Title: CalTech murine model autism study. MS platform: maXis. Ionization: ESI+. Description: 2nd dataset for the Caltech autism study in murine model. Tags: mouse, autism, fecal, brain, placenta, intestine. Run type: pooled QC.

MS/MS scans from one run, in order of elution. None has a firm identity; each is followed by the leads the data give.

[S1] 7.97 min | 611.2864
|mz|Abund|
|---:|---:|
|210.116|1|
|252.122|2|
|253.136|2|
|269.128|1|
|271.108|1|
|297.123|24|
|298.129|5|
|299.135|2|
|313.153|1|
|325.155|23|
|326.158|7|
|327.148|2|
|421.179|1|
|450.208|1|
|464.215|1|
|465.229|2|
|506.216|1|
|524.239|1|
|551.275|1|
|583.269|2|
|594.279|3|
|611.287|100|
Best ion formula, uncertain: C35H39N4O6+.
Chance of each structure for C35H38N4O6 [M+H]+: C=CC1=C(C)C(C=c2[nH]c(=Cc3[nH]c(C=C4NC(=O)C(C)=C4C=C)c(C)c3CCC(=O)OCC)c(CCC(=O)O)c2C)=NC1=O (in silico) (7%) | C=CC1=C(C)C(O)=NC1=Cc1[nH]c(C=C2N=C(C=C3N=C(O)C(C=C)=C3C)C(C)=C2CCC(=O)OC)c(CCC(=O)OC)c1C (6%) | C=CC1=C(C)C(=Cc2[nH]c(C=c3[nH]c(=CC4=NC(=O)C(C)=C4C=C)c(C)c3CCC(=O)O)c(CCC(=O)OCC)c2C)NC1=O (in silico) (3%) | other (84%)
Peak formulas, by exact mass: 611.287 precursor | 465.229 C29H29N4O2+ loss of C6H10O4 | 464.215 C33H26N3+ loss of C2H13NO6 | 450.208 C30H28NO3+ loss of C5H11N3O3 | 421.179 C29H25O3+ loss of C6H14N4O3 | 327.148 C22H19N2O+ | 325.155 C19H21N2O3+ | 297.123 C17H17N2O3+ | 271.108 C15H15N2O3+ | 269.128 C16H17N2O2+ | 252.122 C13H18NO4+

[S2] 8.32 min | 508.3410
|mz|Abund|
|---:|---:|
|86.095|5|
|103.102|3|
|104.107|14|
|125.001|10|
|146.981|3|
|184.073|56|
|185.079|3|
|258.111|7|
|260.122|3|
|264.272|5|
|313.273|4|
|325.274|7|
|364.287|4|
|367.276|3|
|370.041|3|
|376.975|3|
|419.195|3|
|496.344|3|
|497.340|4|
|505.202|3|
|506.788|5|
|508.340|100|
Tentatively the lipid LPC 17:1 (C25H50NO7P, [M+H]+).
Peak formulas, by exact mass: 508.340 precursor | 325.274 C20H37O3+ loss of C5H14NO4P | 313.273 C19H37O3+ loss of C6H14NO4P | 258.111 C8H21NO6P+ | 184.073 C5H15NO4P+ | 104.107 C5H14NO+

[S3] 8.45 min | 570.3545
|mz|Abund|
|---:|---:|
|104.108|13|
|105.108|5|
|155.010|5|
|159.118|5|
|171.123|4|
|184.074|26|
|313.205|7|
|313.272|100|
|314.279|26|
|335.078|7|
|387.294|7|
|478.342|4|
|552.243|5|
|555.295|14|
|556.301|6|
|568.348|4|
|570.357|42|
Best ion formula, uncertain: C30H53NO7P+.

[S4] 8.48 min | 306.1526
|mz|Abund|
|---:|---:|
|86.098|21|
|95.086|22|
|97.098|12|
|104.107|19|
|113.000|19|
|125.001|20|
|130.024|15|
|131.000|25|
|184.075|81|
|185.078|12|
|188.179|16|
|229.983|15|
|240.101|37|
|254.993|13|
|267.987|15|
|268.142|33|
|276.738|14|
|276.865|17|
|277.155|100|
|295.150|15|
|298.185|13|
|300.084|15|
Unknown.

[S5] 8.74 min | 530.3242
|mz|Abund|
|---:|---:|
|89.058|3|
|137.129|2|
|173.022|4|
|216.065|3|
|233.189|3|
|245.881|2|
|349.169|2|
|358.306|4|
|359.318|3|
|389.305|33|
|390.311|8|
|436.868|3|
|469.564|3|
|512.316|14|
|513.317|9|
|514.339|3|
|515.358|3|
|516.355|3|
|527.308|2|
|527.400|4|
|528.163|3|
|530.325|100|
Best ion formula, uncertain: C27H49NO7P+. Likely class: Glycerophospholipids.
Peak formulas, by exact mass: 530.325 precursor | 390.311 C25H42O3+• | 389.305 C25H41O3+ loss of C2H8NO4P | 233.189 C16H25O+ | 216.065 C12H10NO3+ | 173.022 C3H10O6P+

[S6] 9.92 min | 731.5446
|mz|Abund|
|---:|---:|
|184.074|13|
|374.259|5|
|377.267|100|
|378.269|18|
The ion is C42H76NaO8+. This scan alone may not settle the call.
Peak formulas, by exact mass: 377.267 C21H38NaO4+

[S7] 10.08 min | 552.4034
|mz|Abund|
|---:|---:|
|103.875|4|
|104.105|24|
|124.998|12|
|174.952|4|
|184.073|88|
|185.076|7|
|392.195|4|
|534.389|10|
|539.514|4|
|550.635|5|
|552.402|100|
Tentatively the lipid LPC 20:0 (C28H58NO7P, [M+H]+). This scan alone may not settle the call.
Peak formulas, by exact mass: 552.402 precursor | 184.073 C5H15NO4P+

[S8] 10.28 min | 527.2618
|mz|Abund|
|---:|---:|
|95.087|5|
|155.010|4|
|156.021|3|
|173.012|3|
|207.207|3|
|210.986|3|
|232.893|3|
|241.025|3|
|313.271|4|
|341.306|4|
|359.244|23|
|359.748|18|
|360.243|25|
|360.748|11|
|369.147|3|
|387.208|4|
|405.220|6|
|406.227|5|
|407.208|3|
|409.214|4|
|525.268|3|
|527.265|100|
Best ion formula, uncertain: C28H40NaO8+.

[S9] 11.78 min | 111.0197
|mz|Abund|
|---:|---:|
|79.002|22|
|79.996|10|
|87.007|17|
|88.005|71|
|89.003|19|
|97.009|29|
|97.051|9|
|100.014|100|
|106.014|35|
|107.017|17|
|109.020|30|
Unassigned.

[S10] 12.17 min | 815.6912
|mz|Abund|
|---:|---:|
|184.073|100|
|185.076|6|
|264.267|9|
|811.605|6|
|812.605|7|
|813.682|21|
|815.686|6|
Tentatively the lipid SM 42:2;O2 (C47H93N2O6P, [M+H]+). The selected precursor is its M+2 isotope peak.

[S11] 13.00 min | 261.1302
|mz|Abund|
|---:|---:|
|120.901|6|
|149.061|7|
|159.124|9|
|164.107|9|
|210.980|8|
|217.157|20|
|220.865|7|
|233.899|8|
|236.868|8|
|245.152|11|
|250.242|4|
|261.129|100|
No confident match or formula.

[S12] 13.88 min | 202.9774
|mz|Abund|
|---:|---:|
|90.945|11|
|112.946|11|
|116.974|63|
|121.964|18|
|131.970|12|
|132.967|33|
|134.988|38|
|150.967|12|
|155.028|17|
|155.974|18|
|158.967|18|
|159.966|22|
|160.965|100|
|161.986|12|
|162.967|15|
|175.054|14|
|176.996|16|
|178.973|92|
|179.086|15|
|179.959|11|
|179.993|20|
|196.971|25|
Likely inorganic or metal-containing ion.

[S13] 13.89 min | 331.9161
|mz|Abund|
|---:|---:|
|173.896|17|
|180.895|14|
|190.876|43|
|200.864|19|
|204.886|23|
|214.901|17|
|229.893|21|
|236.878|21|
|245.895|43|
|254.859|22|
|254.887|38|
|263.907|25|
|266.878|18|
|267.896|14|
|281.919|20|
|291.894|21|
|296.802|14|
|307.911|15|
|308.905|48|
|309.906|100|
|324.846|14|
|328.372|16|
Likely inorganic or metal-containing ion.

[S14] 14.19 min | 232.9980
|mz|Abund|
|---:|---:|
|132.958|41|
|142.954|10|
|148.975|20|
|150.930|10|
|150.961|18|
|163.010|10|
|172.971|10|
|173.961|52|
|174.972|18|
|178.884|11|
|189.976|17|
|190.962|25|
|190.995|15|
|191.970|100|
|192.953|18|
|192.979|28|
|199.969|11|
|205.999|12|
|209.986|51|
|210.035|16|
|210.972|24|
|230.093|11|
Likely inorganic or metal-containing ion.

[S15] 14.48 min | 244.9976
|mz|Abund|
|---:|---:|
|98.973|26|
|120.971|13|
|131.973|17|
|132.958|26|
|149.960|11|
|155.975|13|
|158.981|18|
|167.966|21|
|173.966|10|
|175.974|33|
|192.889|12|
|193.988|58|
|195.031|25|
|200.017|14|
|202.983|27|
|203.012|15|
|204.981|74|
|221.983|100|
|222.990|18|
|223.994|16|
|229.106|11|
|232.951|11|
Likely inorganic or metal-containing ion.

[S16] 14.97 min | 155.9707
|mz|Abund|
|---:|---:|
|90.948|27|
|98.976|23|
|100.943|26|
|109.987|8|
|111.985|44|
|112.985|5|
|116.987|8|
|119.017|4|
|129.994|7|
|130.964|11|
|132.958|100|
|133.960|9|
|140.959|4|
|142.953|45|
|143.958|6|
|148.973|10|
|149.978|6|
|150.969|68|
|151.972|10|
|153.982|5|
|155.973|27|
Likely inorganic or metal-containing ion.

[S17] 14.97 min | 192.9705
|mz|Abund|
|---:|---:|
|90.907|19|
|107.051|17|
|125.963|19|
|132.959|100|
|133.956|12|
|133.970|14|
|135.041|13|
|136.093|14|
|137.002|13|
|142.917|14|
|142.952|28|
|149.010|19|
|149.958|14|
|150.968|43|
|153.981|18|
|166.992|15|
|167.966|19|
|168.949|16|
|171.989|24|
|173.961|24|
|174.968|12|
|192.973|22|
Likely inorganic or metal-containing ion.

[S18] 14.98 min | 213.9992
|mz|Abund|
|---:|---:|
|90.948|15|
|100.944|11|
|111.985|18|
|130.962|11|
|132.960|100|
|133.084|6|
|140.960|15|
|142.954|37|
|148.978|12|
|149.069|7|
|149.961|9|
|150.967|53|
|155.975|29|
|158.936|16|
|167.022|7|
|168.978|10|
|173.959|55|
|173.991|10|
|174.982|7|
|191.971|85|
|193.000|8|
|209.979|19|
Likely inorganic or metal-containing ion.

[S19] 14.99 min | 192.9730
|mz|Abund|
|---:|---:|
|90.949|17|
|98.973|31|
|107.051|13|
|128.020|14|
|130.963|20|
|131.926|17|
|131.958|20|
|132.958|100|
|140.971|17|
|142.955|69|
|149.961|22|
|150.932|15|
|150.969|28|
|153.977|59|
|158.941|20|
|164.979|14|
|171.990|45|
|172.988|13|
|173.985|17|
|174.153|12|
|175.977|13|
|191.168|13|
Likely inorganic or metal-containing ion.

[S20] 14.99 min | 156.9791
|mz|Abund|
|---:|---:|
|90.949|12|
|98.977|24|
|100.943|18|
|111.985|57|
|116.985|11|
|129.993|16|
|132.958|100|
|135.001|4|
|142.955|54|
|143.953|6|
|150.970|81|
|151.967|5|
Likely inorganic or metal-containing ion.

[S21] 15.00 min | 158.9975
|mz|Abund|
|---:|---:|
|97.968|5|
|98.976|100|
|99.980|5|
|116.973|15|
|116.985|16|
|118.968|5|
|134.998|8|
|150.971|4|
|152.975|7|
Likely inorganic or metal-containing ion.

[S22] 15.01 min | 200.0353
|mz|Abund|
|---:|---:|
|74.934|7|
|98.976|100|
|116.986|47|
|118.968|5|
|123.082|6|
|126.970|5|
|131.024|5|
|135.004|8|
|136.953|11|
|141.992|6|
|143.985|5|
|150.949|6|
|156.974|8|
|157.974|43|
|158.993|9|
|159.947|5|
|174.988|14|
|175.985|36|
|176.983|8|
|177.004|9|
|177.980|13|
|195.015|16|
Likely inorganic or metal-containing ion.

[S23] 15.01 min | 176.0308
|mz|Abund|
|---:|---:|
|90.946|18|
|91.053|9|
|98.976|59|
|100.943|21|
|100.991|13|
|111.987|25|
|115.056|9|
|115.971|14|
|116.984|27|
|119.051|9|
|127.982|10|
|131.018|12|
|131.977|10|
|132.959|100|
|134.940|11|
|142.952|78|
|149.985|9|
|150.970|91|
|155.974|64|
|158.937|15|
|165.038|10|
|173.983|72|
Likely inorganic or metal-containing ion.
